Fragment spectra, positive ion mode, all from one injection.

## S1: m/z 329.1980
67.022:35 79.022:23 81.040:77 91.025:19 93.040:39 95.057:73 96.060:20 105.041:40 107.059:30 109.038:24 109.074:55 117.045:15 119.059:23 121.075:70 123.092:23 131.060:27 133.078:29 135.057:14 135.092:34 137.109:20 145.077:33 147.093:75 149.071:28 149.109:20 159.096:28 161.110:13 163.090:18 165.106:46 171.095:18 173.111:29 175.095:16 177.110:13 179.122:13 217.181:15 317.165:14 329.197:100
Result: The ion at 165.106 would be the monomer if this is a proton-bound dimer. Low-mass fragments fit 135.092 C8H11N2+, 123.092 C7H11N2+, 117.045 C7H5N2+. It comes off at 5.6 min.

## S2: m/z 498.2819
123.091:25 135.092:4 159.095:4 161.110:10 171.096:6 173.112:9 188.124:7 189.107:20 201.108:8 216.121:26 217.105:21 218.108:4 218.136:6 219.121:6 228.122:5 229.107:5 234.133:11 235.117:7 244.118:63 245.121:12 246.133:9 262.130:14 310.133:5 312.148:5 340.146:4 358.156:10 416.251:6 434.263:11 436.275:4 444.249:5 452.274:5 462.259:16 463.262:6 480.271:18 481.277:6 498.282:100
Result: Precursor loses H2O to 480.271, 2 H2O to 462.259, CH2O2 + H2O to 434.263. Low-mass fragments fit 135.092 C8H11N2+, 123.091 C7H11N2+. It comes off at 5.2 min.

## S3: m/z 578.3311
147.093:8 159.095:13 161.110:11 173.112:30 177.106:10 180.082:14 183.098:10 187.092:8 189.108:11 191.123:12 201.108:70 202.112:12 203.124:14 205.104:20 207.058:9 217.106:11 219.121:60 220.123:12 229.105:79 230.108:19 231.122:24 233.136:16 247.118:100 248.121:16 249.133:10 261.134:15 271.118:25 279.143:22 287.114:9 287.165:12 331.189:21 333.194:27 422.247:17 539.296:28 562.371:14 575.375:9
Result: No confident match or formula. It comes off at 5.5 min.

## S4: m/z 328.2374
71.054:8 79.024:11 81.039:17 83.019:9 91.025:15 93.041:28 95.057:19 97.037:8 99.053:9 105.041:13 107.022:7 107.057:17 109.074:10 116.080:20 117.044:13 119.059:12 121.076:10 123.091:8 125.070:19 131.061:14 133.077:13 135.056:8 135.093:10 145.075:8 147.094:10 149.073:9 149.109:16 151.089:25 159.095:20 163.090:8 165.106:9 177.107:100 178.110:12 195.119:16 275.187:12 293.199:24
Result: Precursor loses H2O + NH3 to 293.199. Low-mass fragments fit 121.076 C7H9N2+. It comes off at 5.0 min.

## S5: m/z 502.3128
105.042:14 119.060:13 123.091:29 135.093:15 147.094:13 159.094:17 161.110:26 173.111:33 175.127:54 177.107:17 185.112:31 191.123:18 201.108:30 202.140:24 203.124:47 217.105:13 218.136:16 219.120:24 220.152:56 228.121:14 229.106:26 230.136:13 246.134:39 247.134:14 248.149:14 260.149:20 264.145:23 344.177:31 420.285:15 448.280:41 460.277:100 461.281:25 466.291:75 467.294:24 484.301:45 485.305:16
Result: Precursor loses H2O to 484.301, 2 H2O to 466.291, 3 H2O to 448.280. Low-mass fragments fit 123.091 C7H11N2+, 119.060 C7H7N2+. It comes off at 5.5 min.

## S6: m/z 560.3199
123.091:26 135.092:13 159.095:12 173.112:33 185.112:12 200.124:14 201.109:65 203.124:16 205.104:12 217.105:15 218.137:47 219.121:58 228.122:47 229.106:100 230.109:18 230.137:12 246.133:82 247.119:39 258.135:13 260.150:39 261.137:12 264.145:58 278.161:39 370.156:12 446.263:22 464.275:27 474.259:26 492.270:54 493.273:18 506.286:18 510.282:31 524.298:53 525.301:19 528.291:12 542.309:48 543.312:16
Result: Precursor loses H2O to 542.309, CH4O to 528.291, 2 H2O to 524.298, 3 H2O to 506.286. Low-mass fragments fit 123.091 C7H11N2+. It comes off at 5.3 min.

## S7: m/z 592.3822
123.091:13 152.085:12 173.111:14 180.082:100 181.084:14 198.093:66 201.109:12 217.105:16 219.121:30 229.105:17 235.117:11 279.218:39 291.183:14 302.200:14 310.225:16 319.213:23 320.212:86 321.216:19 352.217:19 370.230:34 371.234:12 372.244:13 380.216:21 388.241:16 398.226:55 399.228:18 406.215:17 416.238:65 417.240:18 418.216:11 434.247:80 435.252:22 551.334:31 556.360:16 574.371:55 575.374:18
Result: Precursor loses H2O to 574.371, 2 H2O to 556.360. Low-mass fragments fit 123.091 C7H11N2+. It comes off at 5.4 min.

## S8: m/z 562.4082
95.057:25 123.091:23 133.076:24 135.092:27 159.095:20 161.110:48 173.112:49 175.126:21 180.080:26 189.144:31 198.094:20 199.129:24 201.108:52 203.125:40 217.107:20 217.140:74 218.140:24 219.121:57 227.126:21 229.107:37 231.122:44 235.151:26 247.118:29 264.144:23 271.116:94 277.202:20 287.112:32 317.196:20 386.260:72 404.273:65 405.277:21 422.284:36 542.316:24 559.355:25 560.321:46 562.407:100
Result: Low-mass fragments fit 123.091 C7H11N2+. It comes off at 5.7 min.

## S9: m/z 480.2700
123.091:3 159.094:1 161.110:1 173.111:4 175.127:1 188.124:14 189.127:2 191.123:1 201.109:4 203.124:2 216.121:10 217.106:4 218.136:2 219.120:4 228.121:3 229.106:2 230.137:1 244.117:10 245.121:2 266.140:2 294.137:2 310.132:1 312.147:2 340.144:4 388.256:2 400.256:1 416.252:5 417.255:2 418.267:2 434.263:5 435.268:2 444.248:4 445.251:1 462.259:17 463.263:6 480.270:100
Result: Precursor loses H2O to 462.259, 2 H2O to 444.248, CH2O2 to 434.263, CH2O2 + H2O to 416.252. Low-mass fragments fit 123.091 C7H11N2+. It comes off at 5.3 min.

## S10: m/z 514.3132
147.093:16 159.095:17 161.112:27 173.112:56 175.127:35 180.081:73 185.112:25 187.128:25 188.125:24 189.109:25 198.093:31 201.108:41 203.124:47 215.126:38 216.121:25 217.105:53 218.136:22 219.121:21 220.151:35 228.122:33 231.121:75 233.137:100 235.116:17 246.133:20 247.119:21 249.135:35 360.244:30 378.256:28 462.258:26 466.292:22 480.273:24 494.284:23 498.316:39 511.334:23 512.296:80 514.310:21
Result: No confident match or formula. It comes off at 5.6 min.

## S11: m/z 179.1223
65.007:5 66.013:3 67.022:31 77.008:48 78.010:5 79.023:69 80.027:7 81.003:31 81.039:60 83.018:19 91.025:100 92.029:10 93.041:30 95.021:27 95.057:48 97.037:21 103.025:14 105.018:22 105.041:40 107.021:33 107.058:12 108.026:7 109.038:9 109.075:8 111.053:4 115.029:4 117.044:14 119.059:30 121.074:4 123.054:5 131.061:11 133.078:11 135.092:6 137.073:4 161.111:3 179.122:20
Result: Unassigned. It comes off at 5.2 min.

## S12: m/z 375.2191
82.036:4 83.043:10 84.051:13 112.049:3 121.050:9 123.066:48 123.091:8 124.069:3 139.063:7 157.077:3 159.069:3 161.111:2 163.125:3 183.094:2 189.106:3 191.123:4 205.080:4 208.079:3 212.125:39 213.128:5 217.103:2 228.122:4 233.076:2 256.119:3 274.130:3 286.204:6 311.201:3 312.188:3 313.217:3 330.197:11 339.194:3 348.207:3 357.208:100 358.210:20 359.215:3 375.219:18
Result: Precursor loses H2O to 357.208, CH3NO to 330.197. Low-mass fragments fit 123.091 C7H11N2+. It comes off at 5.3 min.

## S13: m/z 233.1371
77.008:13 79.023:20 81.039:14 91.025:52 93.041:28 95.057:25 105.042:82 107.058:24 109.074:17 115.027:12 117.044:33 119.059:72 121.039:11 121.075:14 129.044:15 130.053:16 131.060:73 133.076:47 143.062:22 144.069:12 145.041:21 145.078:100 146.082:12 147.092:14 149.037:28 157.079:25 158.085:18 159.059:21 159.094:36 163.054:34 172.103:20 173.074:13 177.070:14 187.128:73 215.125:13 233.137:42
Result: Precursor loses H2O to 215.125. It comes off at 5.1 min.

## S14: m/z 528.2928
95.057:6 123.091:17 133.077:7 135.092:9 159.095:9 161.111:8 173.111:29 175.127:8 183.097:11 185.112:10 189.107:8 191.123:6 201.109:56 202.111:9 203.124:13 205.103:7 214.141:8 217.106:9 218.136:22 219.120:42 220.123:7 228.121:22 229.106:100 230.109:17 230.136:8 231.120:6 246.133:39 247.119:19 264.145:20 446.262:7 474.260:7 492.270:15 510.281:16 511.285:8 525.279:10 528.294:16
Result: Precursor loses H2O to 510.281, 2 H2O to 492.270. Low-mass fragments fit 123.091 C7H11N2+. It comes off at 5.2 min.

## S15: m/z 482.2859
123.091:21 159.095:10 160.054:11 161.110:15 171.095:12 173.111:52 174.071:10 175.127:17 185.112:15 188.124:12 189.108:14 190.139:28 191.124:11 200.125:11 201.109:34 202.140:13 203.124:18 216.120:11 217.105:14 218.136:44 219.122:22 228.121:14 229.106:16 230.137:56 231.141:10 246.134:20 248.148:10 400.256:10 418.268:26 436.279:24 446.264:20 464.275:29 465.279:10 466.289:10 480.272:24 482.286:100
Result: Precursor loses H2O to 464.275, 2 H2O to 446.264, CH2O2 to 436.279, CH2O2 + H2O to 418.268. Low-mass fragments fit 123.091 C7H11N2+. It comes off at 5.5 min.

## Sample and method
Study organism: Several mushrooms species
Instrument: impact HD
Extract: methanol
Material: mushroom fruiting body tissue
Setting: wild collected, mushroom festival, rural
Study: Mount Pisgah Mushrooms 2019 Samples
Repository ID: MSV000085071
